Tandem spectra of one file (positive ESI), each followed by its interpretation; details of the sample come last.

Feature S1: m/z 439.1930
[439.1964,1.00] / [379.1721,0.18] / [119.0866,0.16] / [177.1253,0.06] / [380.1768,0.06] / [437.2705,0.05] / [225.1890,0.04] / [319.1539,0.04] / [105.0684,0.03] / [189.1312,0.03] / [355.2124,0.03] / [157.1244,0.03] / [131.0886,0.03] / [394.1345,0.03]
Tentative composition C20H32NaO9+. RT = 4.7 min

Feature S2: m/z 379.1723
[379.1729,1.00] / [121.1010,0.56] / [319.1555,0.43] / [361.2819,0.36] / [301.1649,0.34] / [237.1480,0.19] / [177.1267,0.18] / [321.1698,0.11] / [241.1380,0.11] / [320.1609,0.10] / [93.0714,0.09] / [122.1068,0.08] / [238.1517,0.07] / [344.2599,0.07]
Tentative composition C18H28NaO7+. RT = 4.7 min.
Peak formulas, by exact mass: m/z 121.1010 C9H13+; m/z 177.1267 C10H18NaO+; m/z 319.1555 C18H23O5+ (loss of H5NaO2); m/z 379.1729 precursor

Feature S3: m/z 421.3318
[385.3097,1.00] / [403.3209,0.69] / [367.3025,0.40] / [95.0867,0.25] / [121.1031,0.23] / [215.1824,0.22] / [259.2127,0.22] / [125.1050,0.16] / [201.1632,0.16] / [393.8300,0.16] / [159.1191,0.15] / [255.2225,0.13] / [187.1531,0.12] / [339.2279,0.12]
Neutral losses: 3 H2O to 367.3025. Fragments with one fitting formula: 95.0867 C7H11+. RT = 4.7 min

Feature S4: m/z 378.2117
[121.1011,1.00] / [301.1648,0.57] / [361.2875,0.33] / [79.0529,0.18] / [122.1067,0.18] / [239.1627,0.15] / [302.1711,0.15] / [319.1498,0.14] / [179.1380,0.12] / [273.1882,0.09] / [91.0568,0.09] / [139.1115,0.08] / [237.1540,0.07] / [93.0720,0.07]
Ion C17H32NO8+, likely [M+NH4]+ of C17H28O8; structure open. Likely class: Carboxylic acids and derivatives. This scan alone may not settle the call. RT = 4.8 min.
Candidates for C17H28O8 [M+NH4]+, with the chance of each: [5-acetyloxy-3,3-bis(2-acetyloxyethyl)pentyl] acetate, CC(=O)OCCC(CCOC(C)=O)(CCOC(C)=O)CCOC(C)=O (13%); 4,6,8-triacetyloxynonan-2-yl acetate, CC(=O)OC(C)CC(CC(CC(C)OC(C)=O)OC(C)=O)OC(C)=O (10%); [(2R,3R,4R,5S)-3,4,5-triacetyloxynonan-2-yl] acetate, CCCCC(OC(C)=O)C(OC(C)=O)C(OC(C)=O)C(C)OC(C)=O (5%); not listed (72%)
Peak formulas, by exact mass: m/z 121.1011 C9H13+; m/z 139.1115 C9H15O+; m/z 301.1648 C15H25O6+ (loss of C2H7NO2)

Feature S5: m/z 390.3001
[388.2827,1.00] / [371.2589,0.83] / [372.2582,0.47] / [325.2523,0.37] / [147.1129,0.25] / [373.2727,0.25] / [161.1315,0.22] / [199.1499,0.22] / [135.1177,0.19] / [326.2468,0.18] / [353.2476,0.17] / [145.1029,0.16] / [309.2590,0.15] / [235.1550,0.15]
Fragments with one fitting formula: 147.1129 C6H15N2O2+, 135.1177 C10H15+. RT = 4.8 min

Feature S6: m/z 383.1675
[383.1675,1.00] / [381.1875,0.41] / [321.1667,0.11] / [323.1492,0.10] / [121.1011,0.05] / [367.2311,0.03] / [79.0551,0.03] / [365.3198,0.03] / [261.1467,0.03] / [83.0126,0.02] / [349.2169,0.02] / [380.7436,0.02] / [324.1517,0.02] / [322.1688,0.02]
Ion C17H28NaO8+, likely [M+Na]+ of C17H28O8; structure open. RT = 4.8 min

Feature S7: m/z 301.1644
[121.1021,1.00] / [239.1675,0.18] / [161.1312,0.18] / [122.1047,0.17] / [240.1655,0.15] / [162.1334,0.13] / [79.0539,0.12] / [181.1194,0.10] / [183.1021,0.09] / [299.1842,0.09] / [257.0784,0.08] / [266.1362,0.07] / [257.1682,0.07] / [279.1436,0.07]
Tentative composition C15H25O6+. RT = 4.8 min.
Peak formulas, by exact mass: m/z 79.0539 C6H7+; m/z 121.1021 C9H13+ (loss of C6H12O6); m/z 183.1021 C10H15O3+ (loss of C5H10O3)

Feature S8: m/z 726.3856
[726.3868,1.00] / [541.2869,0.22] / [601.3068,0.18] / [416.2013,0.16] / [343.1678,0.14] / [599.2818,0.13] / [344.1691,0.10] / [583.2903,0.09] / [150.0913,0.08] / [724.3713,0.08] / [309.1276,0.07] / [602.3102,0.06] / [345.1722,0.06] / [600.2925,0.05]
No confident match or formula. RT = 4.8 min

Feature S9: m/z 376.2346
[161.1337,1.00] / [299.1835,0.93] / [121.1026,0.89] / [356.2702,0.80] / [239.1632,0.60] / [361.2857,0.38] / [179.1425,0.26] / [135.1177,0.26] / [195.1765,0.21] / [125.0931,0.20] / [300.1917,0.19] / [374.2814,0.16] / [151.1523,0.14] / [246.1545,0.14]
Tentative composition C18H34NO7+. This scan alone may not settle the call. RT = 4.8 min

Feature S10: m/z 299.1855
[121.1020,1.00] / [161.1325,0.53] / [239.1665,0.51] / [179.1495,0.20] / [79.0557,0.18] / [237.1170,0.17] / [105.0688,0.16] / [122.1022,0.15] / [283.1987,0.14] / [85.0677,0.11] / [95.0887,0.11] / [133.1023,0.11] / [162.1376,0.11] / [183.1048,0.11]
Ion C16H27O5+, likely [M+H]+ of C16H26O5; structure open. RT = 4.8 min.
Candidates for C16H26O5 [M+H]+, with the chance of each: COC1OC(OC(C)=O)C23OCCC2C(C)CCC3C1C (31%); 3-O-formyl inonotic acid A, CC(=CCCC(C)C(=O)O)C1CCC(C)(O)C(OC=O)C1 (3%); not listed (66%)
Peak formulas, by exact mass: m/z 121.1020 C9H13+ (loss of C7H14O5); m/z 133.1023 C10H13+ (loss of C6H14O5); m/z 161.1325 C12H17+ (loss of C4H10O5); m/z 239.1665 C14H23O3+ (loss of C2H4O2)

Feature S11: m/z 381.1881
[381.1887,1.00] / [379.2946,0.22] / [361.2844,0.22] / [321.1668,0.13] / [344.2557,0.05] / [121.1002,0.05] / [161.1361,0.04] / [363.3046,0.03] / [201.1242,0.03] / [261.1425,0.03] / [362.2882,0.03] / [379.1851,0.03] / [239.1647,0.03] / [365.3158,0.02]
Ion C18H30NaO7+, likely [M+Na]+ of C18H30O7; structure open. RT = 4.8 min

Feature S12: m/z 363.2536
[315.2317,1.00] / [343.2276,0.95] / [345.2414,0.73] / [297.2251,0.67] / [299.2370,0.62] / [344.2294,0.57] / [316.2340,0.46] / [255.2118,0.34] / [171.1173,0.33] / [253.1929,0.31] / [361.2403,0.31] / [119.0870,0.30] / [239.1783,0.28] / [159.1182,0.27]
Ion formula C22H35O4+; adduct and structure open. This scan alone may not settle the call. RT = 4.8 min

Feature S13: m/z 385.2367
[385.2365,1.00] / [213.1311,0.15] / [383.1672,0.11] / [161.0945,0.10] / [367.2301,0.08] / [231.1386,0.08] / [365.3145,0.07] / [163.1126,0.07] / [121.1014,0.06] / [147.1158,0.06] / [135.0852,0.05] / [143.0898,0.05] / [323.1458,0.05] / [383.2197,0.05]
Tentative composition C24H33O4+. RT = 4.8 min

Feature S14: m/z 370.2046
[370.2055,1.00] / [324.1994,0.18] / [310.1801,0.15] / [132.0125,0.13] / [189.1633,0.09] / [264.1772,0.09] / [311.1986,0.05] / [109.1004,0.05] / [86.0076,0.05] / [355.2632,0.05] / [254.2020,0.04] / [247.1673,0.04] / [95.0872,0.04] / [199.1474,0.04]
Tentative composition C19H32NO4S+. RT = 4.8 min

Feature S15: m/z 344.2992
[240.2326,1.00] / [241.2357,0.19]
Ion formula C19H39N2O3+; adduct and structure open. Likely class: Carboxylic acids and derivatives. The selected precursor is its M+1 isotope peak. RT = 4.8 min

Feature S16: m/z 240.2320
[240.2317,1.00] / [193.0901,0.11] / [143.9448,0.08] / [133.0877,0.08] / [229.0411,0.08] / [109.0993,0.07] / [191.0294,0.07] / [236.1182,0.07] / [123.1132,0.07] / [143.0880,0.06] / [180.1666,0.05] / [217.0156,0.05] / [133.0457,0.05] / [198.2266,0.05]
Tentative composition C15H30NO+. This scan alone may not settle the call. RT = 4.9 min

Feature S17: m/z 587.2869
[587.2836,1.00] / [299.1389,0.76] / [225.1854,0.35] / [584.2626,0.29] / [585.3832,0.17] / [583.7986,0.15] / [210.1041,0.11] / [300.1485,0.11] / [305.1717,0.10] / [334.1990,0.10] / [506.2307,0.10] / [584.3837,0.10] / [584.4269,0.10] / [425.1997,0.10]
Unassigned. RT = 4.9 min

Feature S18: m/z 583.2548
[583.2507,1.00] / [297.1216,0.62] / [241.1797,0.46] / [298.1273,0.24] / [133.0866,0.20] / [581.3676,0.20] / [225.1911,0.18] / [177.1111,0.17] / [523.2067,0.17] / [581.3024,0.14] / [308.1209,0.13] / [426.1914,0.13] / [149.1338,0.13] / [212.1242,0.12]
Fragments with one fitting formula: 149.1338 C11H17+. RT = 4.9 min

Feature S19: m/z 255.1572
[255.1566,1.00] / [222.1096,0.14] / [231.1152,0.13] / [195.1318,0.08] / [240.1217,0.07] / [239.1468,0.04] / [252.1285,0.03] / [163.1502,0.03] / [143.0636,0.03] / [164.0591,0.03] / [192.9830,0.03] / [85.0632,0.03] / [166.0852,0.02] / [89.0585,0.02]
Tentative composition C12H24NaO4+. This scan alone may not settle the call. RT = 4.9 min

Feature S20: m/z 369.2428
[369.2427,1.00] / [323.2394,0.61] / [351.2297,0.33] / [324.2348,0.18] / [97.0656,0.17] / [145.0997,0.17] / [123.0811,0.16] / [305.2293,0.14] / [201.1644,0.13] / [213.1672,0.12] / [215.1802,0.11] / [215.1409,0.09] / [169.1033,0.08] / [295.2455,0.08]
Tentative composition C24H33O3+. RT = 4.9 min.
Peak formulas, by exact mass: m/z 97.0656 C6H9O+; m/z 123.0811 C8H11O+; m/z 201.1644 C15H21+ (loss of C9H12O3); m/z 215.1802 C16H23+ (loss of C8H10O3); m/z 305.2293 C23H29+ (loss of CH2O2 + H2O); m/z 323.2394 C23H31O+ (loss of CH2O2); m/z 369.2427 precursor

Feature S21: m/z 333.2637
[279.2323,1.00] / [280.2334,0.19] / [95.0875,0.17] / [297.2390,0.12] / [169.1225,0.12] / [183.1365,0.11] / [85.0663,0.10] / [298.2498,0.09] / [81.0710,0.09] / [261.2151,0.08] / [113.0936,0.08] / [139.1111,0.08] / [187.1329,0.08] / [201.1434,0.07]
Ion C18H37O5+, likely [M+H]+ of C18H36O5; structure open. This scan alone may not settle the call. RT = 4.9 min.
Peak formulas, by exact mass: m/z 81.0710 C6H9+; m/z 169.1225 C10H17O2+ (loss of C8H20O3); m/z 187.1329 C10H19O3+ (loss of C8H18O2); m/z 279.2323 C18H31O2+ (loss of 3 H2O)

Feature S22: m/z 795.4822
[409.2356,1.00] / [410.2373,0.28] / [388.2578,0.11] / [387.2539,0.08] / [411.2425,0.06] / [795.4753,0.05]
Tentative composition C48H68NaO8+. RT = 4.9 min.
Peak formulas, by exact mass: m/z 388.2578 C22H37NaO4+•; m/z 409.2356 C24H34NaO4+; m/z 795.4753 precursor

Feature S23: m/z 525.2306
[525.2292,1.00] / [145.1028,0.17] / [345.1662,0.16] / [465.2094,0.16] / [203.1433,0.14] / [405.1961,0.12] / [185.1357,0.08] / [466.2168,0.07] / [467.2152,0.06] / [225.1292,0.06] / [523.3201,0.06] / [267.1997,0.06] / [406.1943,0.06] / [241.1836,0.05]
Tentative composition C24H38NaO11+. This scan alone may not settle the call. RT = 4.9 min

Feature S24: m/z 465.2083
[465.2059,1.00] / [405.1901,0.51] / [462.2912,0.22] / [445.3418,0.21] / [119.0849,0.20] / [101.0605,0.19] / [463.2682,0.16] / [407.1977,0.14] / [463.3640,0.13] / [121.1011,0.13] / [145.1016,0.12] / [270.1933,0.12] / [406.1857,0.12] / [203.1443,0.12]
Neutral losses: C2H4O2 to 405.1901. Fragments with one fitting formula: 145.1016 C11H13+, 121.1011 C9H13+, 101.0605 C5H9O2+. RT = 4.9 min

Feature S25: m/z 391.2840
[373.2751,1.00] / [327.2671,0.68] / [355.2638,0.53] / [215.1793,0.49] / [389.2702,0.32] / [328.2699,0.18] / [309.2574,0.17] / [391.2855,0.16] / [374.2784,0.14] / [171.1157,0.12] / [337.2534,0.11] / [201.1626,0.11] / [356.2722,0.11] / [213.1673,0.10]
Tentatively 12-Ketolithocholic acid, CC(CCC(=O)O)C1CCC2C3CCC4CC(O)CCC4(C)C3CC(=O)C12C or a related isomer (C24H38O4, [M+H]+). Likely class: Steroids and steroid derivatives. RT = 5.0 min.
Candidates for C24H38O4 [M+H]+, with the chance of each: 12-Ketolithocholic acid, CC(CCC(=O)O)C1CCC2C3CCC4CC(O)CCC4(C)C3CC(=O)C12C (16%); 3beta-Hydroxy-11-oxo-5beta-cholan-24-oic Acid, CC(CCC(=O)O)C1CCC2C3CCC4CC(O)CCC4(C)C3C(=O)CC12C (5%); 3a,7k-chenodeoxy-cholic-acid, CC(CCC(=O)O)C1CCC2C3C(=O)CC4CC(O)CCC4(C)C3CCC12C (4%); not listed (75%)
Peak formulas, by exact mass: m/z 215.1793 C16H23+ (loss of C8H16O4); m/z 309.2574 C23H33+ (loss of CH6O4); m/z 337.2534 C24H33O+ (loss of 3 H2O); m/z 355.2638 C24H35O2+ (loss of 2 H2O); m/z 356.2722 C24H36O2+•; m/z 373.2751 C24H37O3+ (loss of H2O); m/z 391.2855 precursor

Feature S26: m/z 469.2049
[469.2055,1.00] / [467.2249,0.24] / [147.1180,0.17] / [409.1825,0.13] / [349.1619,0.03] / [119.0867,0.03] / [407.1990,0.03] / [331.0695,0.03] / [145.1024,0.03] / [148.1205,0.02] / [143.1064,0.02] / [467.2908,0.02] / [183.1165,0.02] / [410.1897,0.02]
Ion formula C21H34NaO10+; adduct and structure open. This scan alone may not settle the call. RT = 5.0 min.
Peak formulas, by exact mass: m/z 119.0867 C9H11+; m/z 143.1064 C8H15O2+; m/z 145.1024 C11H13+; m/z 147.1180 C11H15+; m/z 183.1165 C14H15+; m/z 349.1619 C17H26NaO6+ (loss of C4H8O4); m/z 409.1825 C19H30NaO8+ (loss of C2H4O2); m/z 469.2055 precursor

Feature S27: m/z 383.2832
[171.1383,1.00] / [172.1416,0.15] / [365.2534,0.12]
Ion C18H40NO7+, likely [M+NH4]+ of C18H36O7; structure open. The selected precursor is its M+1 isotope peak. RT = 5.0 min

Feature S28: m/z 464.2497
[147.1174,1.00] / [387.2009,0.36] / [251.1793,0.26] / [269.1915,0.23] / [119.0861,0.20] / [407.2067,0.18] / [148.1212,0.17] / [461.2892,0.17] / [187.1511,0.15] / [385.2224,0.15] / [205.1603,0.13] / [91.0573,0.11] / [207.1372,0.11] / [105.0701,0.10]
Ion C21H38NO10+, likely [M+NH4]+ of C21H34O10; structure open. This scan alone may not settle the call. RT = 5.0 min.
Peak formulas, by exact mass: m/z 105.0701 C8H9+; m/z 119.0861 C9H11+; m/z 147.1174 C11H15+; m/z 205.1603 C14H21O+; m/z 251.1793 C19H23+; m/z 269.1915 C19H25O+ (loss of C2H13NO9); m/z 385.2224 C20H33O7+ (loss of CH5NO3); m/z 387.2009 C19H31O8+ (loss of C2H7NO2)

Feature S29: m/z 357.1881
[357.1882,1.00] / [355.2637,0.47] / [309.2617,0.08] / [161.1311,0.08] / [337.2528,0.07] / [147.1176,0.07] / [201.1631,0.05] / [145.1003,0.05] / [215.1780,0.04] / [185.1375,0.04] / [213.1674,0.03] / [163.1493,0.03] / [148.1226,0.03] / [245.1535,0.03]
Fragments with one fitting formula: 163.1493 C12H19+, 147.1176 C11H15+. RT = 5.0 min

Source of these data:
Species: Homo sapiens
MS platform: maXis impact HD
This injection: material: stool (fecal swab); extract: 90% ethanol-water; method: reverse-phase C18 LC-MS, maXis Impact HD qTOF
Project: American Gut Phase 1 - Metabolomics
Accession: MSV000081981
